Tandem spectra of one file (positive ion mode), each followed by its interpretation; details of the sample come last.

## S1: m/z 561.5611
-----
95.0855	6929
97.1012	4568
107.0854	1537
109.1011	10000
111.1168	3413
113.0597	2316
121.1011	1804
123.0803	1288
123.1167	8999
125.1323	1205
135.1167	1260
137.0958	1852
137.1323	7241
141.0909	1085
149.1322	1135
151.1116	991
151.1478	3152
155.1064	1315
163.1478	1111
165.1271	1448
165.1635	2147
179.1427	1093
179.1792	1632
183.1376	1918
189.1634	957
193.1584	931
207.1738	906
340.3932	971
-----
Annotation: Ion C38H73O2+, likely [M+H]+ of C38H72O2; structure open. Confidence 0.78. Elutes at 3771 s.
Assigned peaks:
  95.0855 = C7H11+
  97.1012 = C7H13+
  107.0854 = C8H11+
  109.1011 = C8H13+
  111.1168 = C8H15+
  113.0597 = C6H9O2+
  121.1011 = C9H13+
  123.0803 = C8H11O+
  123.1167 = C9H15+
  125.1323 = C9H17+
  135.1167 = C10H15+
  137.0958 = C9H13O+
  137.1323 = C10H17+
  141.0909 = C8H13O2+
  149.1322 = C11H17+
  151.1116 = C10H15O+
  151.1478 = C11H19+
  155.1064 = C9H15O2+
  163.1478 = C12H19+
  165.1271 = C11H17O+
  165.1635 = C12H21+
  179.1427 = C12H19O+
  179.1792 = C13H23+
  183.1376 = C11H19O2+
  189.1634 = C14H21+
  193.1584 = C13H21O+
  207.1738 = C14H23O+

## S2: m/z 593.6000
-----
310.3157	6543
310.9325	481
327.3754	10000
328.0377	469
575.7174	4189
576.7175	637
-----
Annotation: Ion formula probably C38H77N2O2+. Elutes at 3743 s.

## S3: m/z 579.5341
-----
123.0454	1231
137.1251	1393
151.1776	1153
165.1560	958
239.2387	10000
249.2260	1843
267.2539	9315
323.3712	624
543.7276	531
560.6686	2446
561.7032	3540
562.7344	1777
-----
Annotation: Composition C37H71O4+; not identified further. This scan alone may not settle the call. Elutes at 3778 s.

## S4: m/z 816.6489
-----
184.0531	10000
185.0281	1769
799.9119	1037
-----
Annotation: Ion formula probably C46H91NO8P+. Confidence 0.65. Elutes at 3785 s.

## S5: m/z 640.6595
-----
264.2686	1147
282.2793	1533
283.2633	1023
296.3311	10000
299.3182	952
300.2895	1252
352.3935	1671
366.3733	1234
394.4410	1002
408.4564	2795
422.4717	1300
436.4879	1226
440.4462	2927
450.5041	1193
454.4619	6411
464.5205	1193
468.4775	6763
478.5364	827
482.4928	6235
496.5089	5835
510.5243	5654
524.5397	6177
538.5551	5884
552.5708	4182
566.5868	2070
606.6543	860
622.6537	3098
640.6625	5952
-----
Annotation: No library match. Ranked ion formulas (unconfirmed): C41H86NO3+ (97% of fragment height). Losses from the precursor: H2O to 622.6537. Elutes at 3754 s.

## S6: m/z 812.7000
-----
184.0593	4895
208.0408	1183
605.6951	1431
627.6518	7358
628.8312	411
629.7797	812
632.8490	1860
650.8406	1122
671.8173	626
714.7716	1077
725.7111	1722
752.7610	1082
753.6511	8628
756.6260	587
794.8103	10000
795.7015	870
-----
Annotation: Ion formula probably C48H94NO8+. This scan alone may not settle the call. Elutes at 3786 s.

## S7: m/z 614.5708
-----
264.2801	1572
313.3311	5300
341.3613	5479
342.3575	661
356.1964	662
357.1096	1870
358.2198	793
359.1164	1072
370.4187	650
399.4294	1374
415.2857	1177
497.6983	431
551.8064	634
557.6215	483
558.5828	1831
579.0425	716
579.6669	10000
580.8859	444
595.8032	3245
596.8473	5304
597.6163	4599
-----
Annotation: Ion formula probably C37H76NO5+. This scan alone may not settle the call. Elutes at 3777 s.

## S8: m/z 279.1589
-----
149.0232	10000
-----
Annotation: [M+H]+ of C16H22O4; a weak lead is Dibutyl phthalate, CCCCOC(=O)c1ccccc1C(=O)OCCCC or something close to it. Confidence 0.52. Elutes at 3780 s.
Candidates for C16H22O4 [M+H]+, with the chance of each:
  52% Dibutyl phthalate, CCCCOC(=O)c1ccccc1C(=O)OCCCC
  7% Diisobutyl phthalate, CC(C)COC(=O)c1ccccc1C(=O)OCC(C)C
  5% MEHP, CCCCC(CC)COC(=O)c1ccccc1C(=O)O
  36% not listed
Assigned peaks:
  149.0232 = C8H5O3+ (loss of C8H18O)

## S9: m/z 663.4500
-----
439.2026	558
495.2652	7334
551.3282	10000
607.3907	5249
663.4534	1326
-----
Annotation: Likely Tris(2,4-di-tert-butylphenyl)phosphate, CC(C)(C)c1ccc(OP(=O)(Oc2ccc(C(C)(C)C)cc2C(C)(C)C)Oc2ccc(C(C)(C)C)cc2C(C)(C)C)c(C(C)(C)C)c1 (C42H63O4P, [M+H]+). This scan alone may not settle the call. Confidence 0.74. Elutes at 3742 s.
Candidates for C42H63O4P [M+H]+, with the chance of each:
  74% Tris(2,4-di-tert-butylphenyl)phosphate, CC(C)(C)c1ccc(OP(=O)(Oc2ccc(C(C)(C)C)cc2C(C)(C)C)Oc2ccc(C(C)(C)C)cc2C(C)(C)C)c(C(C)(C)C)c1
  4% tris(3,5-ditert-butylphenyl) phosphate, CC(C)(C)c1cc(OP(=O)(Oc2cc(C(C)(C)C)cc(C(C)(C)C)c2)Oc2cc(C(C)(C)C)cc(C(C)(C)C)c2)cc(C(C)(C)C)c1
  22% not listed
Assigned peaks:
  439.2026 = C26H32O4P+
  495.2652 = C30H40O4P+ (loss of C12H24)
  551.3282 = C34H48O4P+ (loss of C8H16)
  607.3907 = C38H56O4P+ (loss of C4H8)
  663.4534 = precursor

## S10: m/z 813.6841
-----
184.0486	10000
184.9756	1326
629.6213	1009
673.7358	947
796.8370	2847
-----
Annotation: Likely the lipid SM 42:2;O2 (C47H93N2O6P, [M+H]+). This scan alone may not settle the call. Confidence 0.81. Elutes at 3769 s.
Assigned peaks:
  673.7358 = C46H93N2+ (loss of CHO6P)

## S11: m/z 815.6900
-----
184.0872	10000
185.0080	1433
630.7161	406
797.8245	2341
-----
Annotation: Tentatively the lipid SM 42:2;O2 (C47H93N2O6P, [M+H]+). The selected precursor is its M+2 isotope peak. Confidence 0.53. Elutes at 3738 s.

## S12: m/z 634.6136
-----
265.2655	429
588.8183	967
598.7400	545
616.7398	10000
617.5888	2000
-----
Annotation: Composition C41H80NO3+; not identified further. This scan alone may not settle the call. Elutes at 3753 s.

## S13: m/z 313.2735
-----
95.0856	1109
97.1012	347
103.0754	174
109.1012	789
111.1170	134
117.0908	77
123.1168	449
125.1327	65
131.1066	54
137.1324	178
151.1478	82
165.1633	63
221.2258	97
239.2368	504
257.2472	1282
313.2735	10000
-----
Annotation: Likely the lipid MG 16:0 (C19H38O4, [M+H-H2O]+). Confidence 0.74. Elutes at 3784 s.
Assigned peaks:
  95.0856 = C7H11+
  97.1012 = C7H13+
  103.0754 = C5H11O2+
  109.1012 = C8H13+
  111.1170 = C8H15+
  117.0908 = C6H13O2+ (loss of C13H24O)
  123.1168 = C9H15+ (loss of C10H22O3)
  125.1327 = C9H17+ (loss of C10H20O3)
  131.1066 = C7H15O2+ (loss of C12H22O)
  137.1324 = C10H17+ (loss of C9H20O3)
  151.1478 = C11H19+ (loss of C8H18O3)
  165.1633 = C12H21+ (loss of C7H16O3)
  221.2258 = C16H29+ (loss of C3H8O3)
  239.2368 = C16H31O+ (loss of C3H6O2)
  257.2472 = C16H33O2+ (loss of C3H4O)
  313.2735 = precursor

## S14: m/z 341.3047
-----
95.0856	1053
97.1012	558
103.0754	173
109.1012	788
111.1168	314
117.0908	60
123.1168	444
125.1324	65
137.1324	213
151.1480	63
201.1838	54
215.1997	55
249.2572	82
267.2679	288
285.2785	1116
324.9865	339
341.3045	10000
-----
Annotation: Likely the lipid MG 18:0 (C21H42O4, [M+H-H2O]+). Confidence 0.83. Elutes at 3781 s.
Assigned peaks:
  95.0856 = C7H11+
  97.1012 = C7H13+
  103.0754 = C5H11O2+
  109.1012 = C8H13+
  111.1168 = C8H15+
  117.0908 = C6H13O2+
  123.1168 = C9H15+
  125.1324 = C9H17+
  137.1324 = C10H17+
  151.1480 = C11H19+ (loss of C10H22O3)
  201.1838 = C12H25O2+ (loss of C9H16O)
  215.1997 = C13H27O2+ (loss of C8H14O)
  249.2572 = C18H33+ (loss of C3H8O3)
  267.2679 = C18H35O+ (loss of C3H6O2)
  285.2785 = C18H37O2+ (loss of C3H4O)
  341.3045 = precursor

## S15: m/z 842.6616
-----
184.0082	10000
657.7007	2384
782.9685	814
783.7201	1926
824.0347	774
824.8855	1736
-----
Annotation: Composition C48H93NO8P+; not identified further. This scan alone may not settle the call. Elutes at 3773 s.

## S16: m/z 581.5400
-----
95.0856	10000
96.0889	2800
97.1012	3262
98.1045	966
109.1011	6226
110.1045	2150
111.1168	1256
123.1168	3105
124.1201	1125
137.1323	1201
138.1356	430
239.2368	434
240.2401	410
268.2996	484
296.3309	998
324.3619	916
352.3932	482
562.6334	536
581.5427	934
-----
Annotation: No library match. Formula: undetermined. By mass alone: 137.1323 C10H17+, 123.1168 C9H15+, 111.1168 C8H15+, 109.1011 C8H13+, 97.1012 C7H13+, 95.0856 C7H11+. Elutes at 3786 s.

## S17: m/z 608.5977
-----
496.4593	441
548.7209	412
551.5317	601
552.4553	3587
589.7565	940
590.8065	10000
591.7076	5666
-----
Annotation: Composition C39H78NO3+; not identified further. This scan alone may not settle the call. Elutes at 3763 s.

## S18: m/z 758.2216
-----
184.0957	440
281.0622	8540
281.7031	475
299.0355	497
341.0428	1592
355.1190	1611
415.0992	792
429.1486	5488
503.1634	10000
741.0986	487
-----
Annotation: Likely siloxane background ion. This scan alone may not settle the call. Confidence 0.93. Elutes at 3769 s.

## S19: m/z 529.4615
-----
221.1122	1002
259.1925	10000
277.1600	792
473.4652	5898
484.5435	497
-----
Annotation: Composition C35H61O3+; not identified further. This scan alone may not settle the call. Much of the strong signal is not assigned to this ion. Elutes at 3766 s.

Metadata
Source: Homo sapiens
Acquired on: LTQ Orbitrap Velos
Time: 12 h
Treatment: icMERS-CoV infection
Material: primary lung fibroblasts
Method: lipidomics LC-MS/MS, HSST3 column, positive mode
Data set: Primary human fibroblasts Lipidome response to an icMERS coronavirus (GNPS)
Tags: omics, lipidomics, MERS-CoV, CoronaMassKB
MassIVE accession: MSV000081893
